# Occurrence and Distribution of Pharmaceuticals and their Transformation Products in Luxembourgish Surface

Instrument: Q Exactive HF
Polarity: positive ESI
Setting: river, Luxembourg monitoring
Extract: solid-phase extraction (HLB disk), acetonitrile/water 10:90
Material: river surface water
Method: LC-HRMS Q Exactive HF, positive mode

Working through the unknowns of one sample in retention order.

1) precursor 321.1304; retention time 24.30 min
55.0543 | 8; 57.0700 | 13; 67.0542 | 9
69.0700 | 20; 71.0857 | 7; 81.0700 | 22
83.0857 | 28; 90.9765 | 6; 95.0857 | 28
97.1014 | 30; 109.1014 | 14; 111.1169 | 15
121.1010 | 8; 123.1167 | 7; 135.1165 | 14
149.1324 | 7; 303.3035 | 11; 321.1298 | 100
Small ions: 149.1324 C11H17+, 135.1165 C10H15+, 123.1167 C9H15+, 121.1010 C9H13+, 111.1169 C8H15+, 109.1014 C8H13+, 97.1014 C7H13+, 95.0857 C7H11+, 83.0857 C6H11+, 81.0700 C6H9+, 71.0857 C5H11+, 69.0700 C5H9+, 67.0542 C5H7+, 57.0700 C4H9+, 55.0543 C4H7+. Formula candidates: C12H21N2O8+ 0.16.

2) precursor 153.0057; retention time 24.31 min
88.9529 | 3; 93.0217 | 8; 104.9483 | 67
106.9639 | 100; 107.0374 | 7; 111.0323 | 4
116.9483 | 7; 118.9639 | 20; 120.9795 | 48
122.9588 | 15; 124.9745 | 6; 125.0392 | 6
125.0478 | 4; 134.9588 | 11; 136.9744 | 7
Likely inorganic or metal-containing ion. (p = 0.80)

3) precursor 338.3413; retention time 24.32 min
57.0702 | 65 = C4H9+; 69.0700 | 77 = C5H9+; 71.0857 | 48 = C5H11+
81.0700 | 50 = C6H9+; 83.0856 | 100 = C6H11+; 85.1013 | 34 = C6H13+
95.0857 | 57 = C7H11+; 97.1014 | 100 = C7H13+; 100.0759 | 32 = C5H10NO+
109.1014 | 42 = C8H13+; 111.1170 | 53 = C8H15+; 114.0915 | 41 = C6H12NO+
121.1013 | 35 = C9H13+; 135.1170 | 49 = C10H15+; 149.1327 | 39 = C11H17+ loss of C11H27NO
303.3047 | 38 = C22H39+ loss of H2O + NH3; 321.3154 | 29 = C22H41O+ loss of NH3; 338.3419 | 63 = C22H44NO+ precursor
C22H44NO+; most likely C22H43NO as [M+H]+. No structure assigned. Class: Fatty Acyls. (p = 0.95)

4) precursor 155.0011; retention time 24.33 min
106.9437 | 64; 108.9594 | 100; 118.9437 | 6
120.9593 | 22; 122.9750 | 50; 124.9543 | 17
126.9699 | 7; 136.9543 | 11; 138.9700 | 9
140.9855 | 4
Neutral losses: CH4O to 122.9750, C2H6O to 108.9594.

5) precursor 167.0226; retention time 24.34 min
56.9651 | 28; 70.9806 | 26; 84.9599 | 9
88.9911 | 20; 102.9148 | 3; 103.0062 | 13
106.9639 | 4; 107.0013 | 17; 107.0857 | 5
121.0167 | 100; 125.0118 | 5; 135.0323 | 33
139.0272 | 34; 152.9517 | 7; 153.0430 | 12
Probably not a sample metabolite as such: calcium adduct ion, CaC3H11O5+. (p = 0.58)

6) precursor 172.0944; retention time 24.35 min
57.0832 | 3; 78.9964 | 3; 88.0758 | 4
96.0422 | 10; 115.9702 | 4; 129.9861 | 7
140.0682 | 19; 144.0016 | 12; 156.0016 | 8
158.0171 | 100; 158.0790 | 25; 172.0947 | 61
Probably not a sample metabolite as such: magnesium adduct ion, MgC7H16O3+. (p = 0.76)

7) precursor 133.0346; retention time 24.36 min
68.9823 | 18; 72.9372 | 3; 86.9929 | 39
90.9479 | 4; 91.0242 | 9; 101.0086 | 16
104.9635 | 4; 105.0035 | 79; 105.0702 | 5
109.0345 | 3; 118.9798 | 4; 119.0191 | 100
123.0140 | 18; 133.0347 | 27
Probably not a sample metabolite as such: magnesium adduct ion, MgC3H9O4+. (p = 0.97)

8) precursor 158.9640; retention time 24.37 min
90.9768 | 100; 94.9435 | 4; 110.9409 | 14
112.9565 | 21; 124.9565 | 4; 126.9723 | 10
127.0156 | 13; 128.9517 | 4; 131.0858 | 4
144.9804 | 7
Likely inorganic or metal-containing ion. (p = 0.80)

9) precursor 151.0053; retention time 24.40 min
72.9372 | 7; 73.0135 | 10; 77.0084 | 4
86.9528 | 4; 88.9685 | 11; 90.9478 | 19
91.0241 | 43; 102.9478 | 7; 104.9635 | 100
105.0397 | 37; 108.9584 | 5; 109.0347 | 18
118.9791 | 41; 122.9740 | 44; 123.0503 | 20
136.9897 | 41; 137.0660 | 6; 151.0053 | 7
Probably not a sample metabolite as such: iron adduct ion, FeC3H11O3+. (p = 0.97)

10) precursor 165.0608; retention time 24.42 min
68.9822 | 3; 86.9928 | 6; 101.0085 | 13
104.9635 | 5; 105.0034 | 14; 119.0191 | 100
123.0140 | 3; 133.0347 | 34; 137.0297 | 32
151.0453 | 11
Probably not a sample metabolite as such: magnesium adduct ion, MgC4H13O5+. (p = 0.94)

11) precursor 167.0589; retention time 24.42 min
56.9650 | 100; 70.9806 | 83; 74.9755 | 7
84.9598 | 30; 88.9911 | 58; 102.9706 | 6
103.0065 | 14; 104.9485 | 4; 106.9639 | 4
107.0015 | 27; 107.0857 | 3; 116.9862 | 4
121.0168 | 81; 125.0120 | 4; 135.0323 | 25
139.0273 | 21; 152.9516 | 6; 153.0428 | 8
Neutral losses: C2H4 to 139.0273, CH4O to 135.0323, C2H6O to 121.0168.

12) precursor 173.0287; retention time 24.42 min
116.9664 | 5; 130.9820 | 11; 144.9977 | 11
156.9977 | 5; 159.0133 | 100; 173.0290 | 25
Probably not a sample metabolite as such: magnesium adduct ion, MgC4H6N4ONa+. This scan alone may not settle the call. (p = 0.80)

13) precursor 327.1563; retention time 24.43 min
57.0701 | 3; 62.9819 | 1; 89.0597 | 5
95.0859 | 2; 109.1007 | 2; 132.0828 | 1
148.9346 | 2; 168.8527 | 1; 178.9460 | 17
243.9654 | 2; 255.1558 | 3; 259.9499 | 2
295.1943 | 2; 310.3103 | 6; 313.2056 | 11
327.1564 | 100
Ion formula probably C18H24NaO4+. This scan alone may not settle the call.

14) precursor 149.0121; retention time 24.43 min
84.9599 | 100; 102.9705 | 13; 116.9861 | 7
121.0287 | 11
Likely inorganic or metal-containing ion. (p = 0.80)

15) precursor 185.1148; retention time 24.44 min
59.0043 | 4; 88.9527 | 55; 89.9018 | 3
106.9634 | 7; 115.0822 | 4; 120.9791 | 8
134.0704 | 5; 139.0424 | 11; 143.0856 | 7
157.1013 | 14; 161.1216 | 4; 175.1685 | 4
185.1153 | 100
Not annotated.

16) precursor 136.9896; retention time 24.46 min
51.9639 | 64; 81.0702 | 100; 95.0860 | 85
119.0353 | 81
Likely inorganic or metal-containing ion. This scan alone may not settle the call. (p = 0.77)

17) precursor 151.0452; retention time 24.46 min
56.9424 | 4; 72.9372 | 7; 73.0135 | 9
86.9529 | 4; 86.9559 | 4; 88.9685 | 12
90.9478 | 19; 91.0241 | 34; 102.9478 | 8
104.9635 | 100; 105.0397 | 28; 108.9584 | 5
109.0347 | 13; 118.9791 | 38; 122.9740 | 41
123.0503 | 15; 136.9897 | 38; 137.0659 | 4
Neutral losses: CO to 123.0503, C2H2O to 109.0347, CH2O2 to 105.0397, C2H4O2 to 91.0241.

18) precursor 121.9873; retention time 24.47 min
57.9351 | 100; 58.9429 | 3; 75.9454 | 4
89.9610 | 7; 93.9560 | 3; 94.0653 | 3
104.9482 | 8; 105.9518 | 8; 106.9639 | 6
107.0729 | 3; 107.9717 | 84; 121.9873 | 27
Likely inorganic or metal-containing ion. (p = 0.80)

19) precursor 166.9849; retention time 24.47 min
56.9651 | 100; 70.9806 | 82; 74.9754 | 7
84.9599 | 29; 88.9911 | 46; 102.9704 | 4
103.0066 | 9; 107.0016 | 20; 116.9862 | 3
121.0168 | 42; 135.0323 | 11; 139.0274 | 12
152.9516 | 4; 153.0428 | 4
Likely inorganic or metal-containing ion. (p = 0.80)

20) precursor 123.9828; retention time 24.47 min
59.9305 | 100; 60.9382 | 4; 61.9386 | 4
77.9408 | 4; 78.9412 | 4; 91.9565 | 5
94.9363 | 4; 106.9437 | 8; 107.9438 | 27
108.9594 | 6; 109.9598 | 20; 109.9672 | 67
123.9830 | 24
Likely inorganic or metal-containing ion. (p = 0.80)

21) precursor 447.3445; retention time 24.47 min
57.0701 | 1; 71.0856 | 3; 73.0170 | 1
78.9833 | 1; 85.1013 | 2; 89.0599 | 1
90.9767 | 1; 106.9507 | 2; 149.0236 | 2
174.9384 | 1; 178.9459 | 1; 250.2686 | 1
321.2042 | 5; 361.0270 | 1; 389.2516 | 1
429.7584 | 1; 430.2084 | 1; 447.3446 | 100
Tentatively DINCH, CC(C)CCCCCCOC(=O)C1CCCCC1C(=O)OCCCCCCC(C)C (C26H48O4, [M+Na]+).

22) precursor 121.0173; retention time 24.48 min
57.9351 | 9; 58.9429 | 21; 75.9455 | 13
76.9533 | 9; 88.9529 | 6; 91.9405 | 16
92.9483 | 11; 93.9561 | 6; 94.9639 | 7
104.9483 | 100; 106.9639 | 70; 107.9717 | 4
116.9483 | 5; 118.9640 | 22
Likely inorganic or metal-containing ion. (p = 0.80)

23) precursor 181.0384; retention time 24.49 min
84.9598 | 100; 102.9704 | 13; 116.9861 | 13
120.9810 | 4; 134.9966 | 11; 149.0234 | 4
Likely inorganic or metal-containing ion. (p = 0.80)

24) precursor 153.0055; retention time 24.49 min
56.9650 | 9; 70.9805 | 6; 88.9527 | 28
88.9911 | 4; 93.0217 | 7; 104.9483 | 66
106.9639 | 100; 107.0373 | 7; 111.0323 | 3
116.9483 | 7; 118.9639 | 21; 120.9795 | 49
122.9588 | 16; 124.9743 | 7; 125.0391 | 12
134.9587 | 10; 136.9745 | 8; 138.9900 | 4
Likely inorganic or metal-containing ion. (p = 0.80)

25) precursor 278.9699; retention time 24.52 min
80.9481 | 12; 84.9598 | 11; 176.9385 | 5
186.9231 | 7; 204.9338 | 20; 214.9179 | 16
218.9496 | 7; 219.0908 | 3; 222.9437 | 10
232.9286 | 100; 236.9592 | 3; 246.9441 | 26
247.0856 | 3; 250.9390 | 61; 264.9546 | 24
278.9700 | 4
Likely inorganic or metal-containing ion. (p = 0.80)
